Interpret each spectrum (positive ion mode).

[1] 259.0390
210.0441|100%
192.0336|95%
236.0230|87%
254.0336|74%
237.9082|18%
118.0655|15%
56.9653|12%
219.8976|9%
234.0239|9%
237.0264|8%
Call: Reads as metal adduct ion. Confidence 0.66. RT = 1.7 min

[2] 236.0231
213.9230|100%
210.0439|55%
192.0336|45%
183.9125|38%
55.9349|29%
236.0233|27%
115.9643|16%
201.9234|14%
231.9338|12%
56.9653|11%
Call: Reads as inorganic or metal-containing ion. Confidence 0.80. RT = 1.7 min

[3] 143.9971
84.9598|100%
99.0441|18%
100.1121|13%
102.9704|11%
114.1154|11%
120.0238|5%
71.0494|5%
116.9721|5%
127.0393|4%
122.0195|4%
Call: No annotation. RT = 2.1 min

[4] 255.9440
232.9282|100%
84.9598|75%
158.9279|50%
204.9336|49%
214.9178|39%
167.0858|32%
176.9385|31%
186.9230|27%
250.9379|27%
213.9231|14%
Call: Reads as inorganic or metal-containing ion. Confidence 0.80. RT = 2.1 min

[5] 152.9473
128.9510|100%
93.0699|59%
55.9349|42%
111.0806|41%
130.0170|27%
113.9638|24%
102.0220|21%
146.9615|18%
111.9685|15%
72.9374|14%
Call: Not annotated. RT = 2.2 min

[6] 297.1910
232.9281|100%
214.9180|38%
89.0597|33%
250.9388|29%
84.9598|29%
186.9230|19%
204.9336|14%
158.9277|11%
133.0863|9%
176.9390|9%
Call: C13H29O7+; most likely C13H28O7 as [M+H]+. No structure assigned. Some main peaks are unassigned, so the spectrum may be mixed. RT = 2.3 min

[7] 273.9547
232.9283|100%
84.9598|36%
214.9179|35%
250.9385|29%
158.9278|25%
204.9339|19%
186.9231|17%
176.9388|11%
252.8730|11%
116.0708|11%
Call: Reads as inorganic or metal-containing ion. Confidence 0.80. RT = 2.4 min

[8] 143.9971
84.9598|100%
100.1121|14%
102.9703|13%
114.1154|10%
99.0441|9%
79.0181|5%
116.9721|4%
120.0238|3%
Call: Low-mass fragments fit 79.0181 C5H3O+. RT = 2.5 min

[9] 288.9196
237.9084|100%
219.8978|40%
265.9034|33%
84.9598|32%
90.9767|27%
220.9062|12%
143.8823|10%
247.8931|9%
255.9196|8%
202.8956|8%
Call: Reads as inorganic or metal-containing ion. Confidence 0.80. RT = 2.5 min

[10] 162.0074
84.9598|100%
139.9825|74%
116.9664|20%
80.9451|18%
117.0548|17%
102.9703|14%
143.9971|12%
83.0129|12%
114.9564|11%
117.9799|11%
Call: Reads as inorganic or metal-containing ion. Confidence 0.80. RT = 2.5 min

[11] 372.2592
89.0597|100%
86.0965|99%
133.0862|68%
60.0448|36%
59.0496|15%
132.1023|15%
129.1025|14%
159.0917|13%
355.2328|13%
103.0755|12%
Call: Composition C16H38NO8+; not identified further. Class: Organooxygen compounds. This scan alone may not settle the call. Confidence 0.93. RT = 2.6 min.
Fragment ions: 59.0496 C3H7O+; 89.0597 C4H9O2+; 103.0755 C5H11O2+; 133.0862 C6H13O3+; 355.2328 C16H35O8+ loss of NH3

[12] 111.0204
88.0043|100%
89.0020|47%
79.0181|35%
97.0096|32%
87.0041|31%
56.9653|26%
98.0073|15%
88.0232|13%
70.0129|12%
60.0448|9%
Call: Unknown. RT = 2.7 min

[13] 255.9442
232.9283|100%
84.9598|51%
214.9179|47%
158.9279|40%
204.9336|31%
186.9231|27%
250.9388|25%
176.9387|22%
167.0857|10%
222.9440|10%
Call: Reads as inorganic or metal-containing ion. Confidence 0.80. RT = 2.7 min

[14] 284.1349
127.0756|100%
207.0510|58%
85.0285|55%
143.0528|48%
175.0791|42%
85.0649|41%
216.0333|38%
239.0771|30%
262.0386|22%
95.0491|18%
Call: Mass differences fit C2H7N to 239.0771. Low-mass fragments fit 85.0649 C5H9O+. RT = 2.8 min

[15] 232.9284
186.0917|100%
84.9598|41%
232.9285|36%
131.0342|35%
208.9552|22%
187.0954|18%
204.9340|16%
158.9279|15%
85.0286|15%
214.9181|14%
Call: Mass differences fit H2O to 214.9181, CO to 204.9340, C2H2O3 to 158.9279. RT = 2.8 min

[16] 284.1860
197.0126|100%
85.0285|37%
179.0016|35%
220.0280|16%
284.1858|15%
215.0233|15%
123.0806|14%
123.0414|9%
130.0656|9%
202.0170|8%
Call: Composition C15H26NO4+; not identified further. This scan alone may not settle the call. Some main peaks are unassigned, so the spectrum may be mixed. RT = 2.8 min

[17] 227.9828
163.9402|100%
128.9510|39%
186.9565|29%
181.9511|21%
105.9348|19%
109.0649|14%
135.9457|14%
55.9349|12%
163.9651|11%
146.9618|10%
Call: Reads as inorganic or metal-containing ion. Confidence 0.80. RT = 2.9 min

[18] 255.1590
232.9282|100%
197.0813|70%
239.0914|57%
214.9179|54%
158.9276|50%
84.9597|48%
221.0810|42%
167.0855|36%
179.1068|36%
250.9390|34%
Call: Tentative composition C14H23O4+. This scan alone may not settle the call. Some main peaks are unassigned, so the spectrum may be mixed. RT = 2.9 min

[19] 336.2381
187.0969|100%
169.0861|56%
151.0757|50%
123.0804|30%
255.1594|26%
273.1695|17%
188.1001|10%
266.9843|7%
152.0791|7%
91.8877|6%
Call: C16H34NO6+; most likely C16H30O6 as [M+NH4]+. No structure assigned. Confidence 0.84. RT = 3.0 min.
Fragment ions: 123.0804 C8H11O+; 151.0757 C9H11O2+; 169.0861 C9H13O3+; 255.1594 C14H23O4+ loss of C2H11NO2; 273.1695 C14H25O5+ loss of C2H9NO

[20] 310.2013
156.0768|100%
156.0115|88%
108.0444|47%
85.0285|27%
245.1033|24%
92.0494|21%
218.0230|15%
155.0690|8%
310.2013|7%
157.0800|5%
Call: Composition C17H28NO4+; not identified further. This scan alone may not settle the call. RT = 3.3 min

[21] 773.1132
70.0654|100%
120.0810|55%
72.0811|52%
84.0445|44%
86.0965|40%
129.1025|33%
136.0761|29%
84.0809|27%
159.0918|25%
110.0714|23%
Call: Low-mass fragments fit 159.0918 C10H11N2+, 136.0761 C8H10NO+, 129.1025 C6H13N2O+, 120.0810 C8H10N+, 110.0714 C5H8N3+, 86.0965 C5H12N+, 84.0809 C5H10N+, 84.0445 C4H6NO+, 72.0811 C4H10N+, 70.0654 C4H8N+. RT = 3.6 min

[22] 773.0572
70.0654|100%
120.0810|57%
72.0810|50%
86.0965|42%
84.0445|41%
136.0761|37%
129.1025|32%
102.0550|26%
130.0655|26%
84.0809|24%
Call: Low-mass fragments fit 136.0761 C8H10NO+, 130.0655 C9H8N+, 129.1025 C6H13N2O+, 120.0810 C8H10N+, 102.0550 C4H8NO2+, 86.0965 C5H12N+, 84.0809 C5H10N+, 84.0445 C4H6NO+, 72.0810 C4H10N+, 70.0654 C4H8N+. RT = 3.6 min

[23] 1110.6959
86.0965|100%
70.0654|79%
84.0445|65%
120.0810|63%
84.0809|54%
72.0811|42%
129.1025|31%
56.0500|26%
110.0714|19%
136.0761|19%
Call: Low-mass fragments fit 136.0761 C8H10NO+, 129.1025 C6H13N2O+, 120.0810 C8H10N+, 110.0714 C5H8N3+, 86.0965 C5H12N+, 84.0809 C5H10N+, 84.0445 C4H6NO+, 72.0811 C4H10N+, 70.0654 C4H8N+, 56.0500 C3H6N+. RT = 3.7 min

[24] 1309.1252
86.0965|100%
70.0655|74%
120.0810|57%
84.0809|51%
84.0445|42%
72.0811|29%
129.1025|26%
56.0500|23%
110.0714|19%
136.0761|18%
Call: Low-mass fragments fit 136.0761 C8H10NO+, 129.1025 C6H13N2O+, 120.0810 C8H10N+, 110.0714 C5H8N3+, 86.0965 C5H12N+, 84.0809 C5H10N+, 84.0445 C4H6NO+, 72.0811 C4H10N+, 70.0655 C4H8N+, 56.0500 C3H6N+. RT = 3.7 min

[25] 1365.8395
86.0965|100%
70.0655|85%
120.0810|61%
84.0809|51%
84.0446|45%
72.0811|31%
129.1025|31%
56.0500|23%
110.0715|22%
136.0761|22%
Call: Low-mass fragments fit 136.0761 C8H10NO+, 129.1025 C6H13N2O+, 120.0810 C8H10N+, 110.0715 C5H8N3+, 86.0965 C5H12N+, 84.0809 C5H10N+, 84.0446 C4H6NO+, 72.0811 C4H10N+, 70.0655 C4H8N+, 56.0500 C3H6N+. RT = 3.7 min

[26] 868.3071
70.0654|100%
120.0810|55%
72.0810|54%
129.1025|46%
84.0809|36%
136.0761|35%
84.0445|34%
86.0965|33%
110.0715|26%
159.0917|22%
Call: Low-mass fragments fit 159.0917 C10H11N2+, 136.0761 C8H10NO+, 129.1025 C6H13N2O+, 120.0810 C8H10N+, 110.0715 C5H8N3+, 86.0965 C5H12N+, 84.0809 C5H10N+, 84.0445 C4H6NO+, 72.0810 C4H10N+, 70.0654 C4H8N+. RT = 3.9 min

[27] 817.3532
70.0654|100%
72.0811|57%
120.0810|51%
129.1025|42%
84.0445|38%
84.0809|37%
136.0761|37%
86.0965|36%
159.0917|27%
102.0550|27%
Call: Low-mass fragments fit 159.0917 C10H11N2+, 136.0761 C8H10NO+, 129.1025 C6H13N2O+, 120.0810 C8H10N+, 102.0550 C4H8NO2+, 86.0965 C5H12N+, 84.0809 C5H10N+, 84.0445 C4H6NO+, 72.0811 C4H10N+, 70.0654 C4H8N+. RT = 3.9 min

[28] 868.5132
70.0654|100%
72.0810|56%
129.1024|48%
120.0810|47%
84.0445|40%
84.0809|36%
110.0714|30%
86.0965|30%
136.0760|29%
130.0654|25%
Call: Low-mass fragments fit 136.0760 C8H10NO+, 130.0654 C9H8N+, 129.1024 C6H13N2O+, 120.0810 C8H10N+, 110.0714 C5H8N3+, 86.0965 C5H12N+, 84.0809 C5H10N+, 84.0445 C4H6NO+, 72.0810 C4H10N+, 70.0654 C4H8N+. RT = 3.9 min

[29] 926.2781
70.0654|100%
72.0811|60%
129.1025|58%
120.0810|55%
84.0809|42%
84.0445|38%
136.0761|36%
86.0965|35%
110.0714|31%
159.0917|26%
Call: Low-mass fragments fit 159.0917 C10H11N2+, 136.0761 C8H10NO+, 129.1025 C6H13N2O+, 120.0810 C8H10N+, 110.0714 C5H8N3+, 86.0965 C5H12N+, 84.0809 C5H10N+, 84.0445 C4H6NO+, 72.0811 C4H10N+, 70.0654 C4H8N+. RT = 4.0 min

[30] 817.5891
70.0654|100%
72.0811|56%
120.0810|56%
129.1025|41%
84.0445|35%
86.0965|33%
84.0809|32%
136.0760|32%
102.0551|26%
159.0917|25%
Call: Low-mass fragments fit 159.0917 C10H11N2+, 136.0760 C8H10NO+, 129.1025 C6H13N2O+, 120.0810 C8H10N+, 102.0551 C4H8NO2+, 86.0965 C5H12N+, 84.0809 C5H10N+, 84.0445 C4H6NO+, 72.0811 C4H10N+, 70.0654 C4H8N+. RT = 4.0 min

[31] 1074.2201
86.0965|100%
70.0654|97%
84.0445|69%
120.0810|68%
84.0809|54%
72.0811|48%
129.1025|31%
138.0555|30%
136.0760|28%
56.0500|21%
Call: Low-mass fragments fit 138.0555 C7H8NO2+, 136.0760 C8H10NO+, 129.1025 C6H13N2O+, 120.0810 C8H10N+, 86.0965 C5H12N+, 84.0809 C5H10N+, 84.0445 C4H6NO+, 72.0811 C4H10N+, 70.0654 C4H8N+, 56.0500 C3H6N+. RT = 4.1 min

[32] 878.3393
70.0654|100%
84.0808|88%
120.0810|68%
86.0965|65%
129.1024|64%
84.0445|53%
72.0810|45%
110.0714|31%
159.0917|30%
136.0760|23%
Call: Low-mass fragments fit 159.0917 C10H11N2+, 136.0760 C8H10NO+, 129.1024 C6H13N2O+, 120.0810 C8H10N+, 110.0714 C5H8N3+, 86.0965 C5H12N+, 84.0808 C5H10N+, 84.0445 C4H6NO+, 72.0810 C4H10N+, 70.0654 C4H8N+. RT = 4.3 min

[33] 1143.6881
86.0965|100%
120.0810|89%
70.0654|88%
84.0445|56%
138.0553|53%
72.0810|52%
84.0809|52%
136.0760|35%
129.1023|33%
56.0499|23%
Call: Low-mass fragments fit 138.0553 C7H8NO2+, 136.0760 C8H10NO+, 129.1023 C6H13N2O+, 120.0810 C8H10N+, 86.0965 C5H12N+, 84.0809 C5H10N+, 84.0445 C4H6NO+, 72.0810 C4H10N+, 70.0654 C4H8N+, 56.0499 C3H6N+. RT = 4.4 min

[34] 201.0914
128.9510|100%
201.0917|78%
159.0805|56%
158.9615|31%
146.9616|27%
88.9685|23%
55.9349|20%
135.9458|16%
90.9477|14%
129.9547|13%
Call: Mass differences fit C2H2O to 159.0805. RT = 4.4 min

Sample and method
Organism: Homo sapiens
MS platform: Q Exactive
Study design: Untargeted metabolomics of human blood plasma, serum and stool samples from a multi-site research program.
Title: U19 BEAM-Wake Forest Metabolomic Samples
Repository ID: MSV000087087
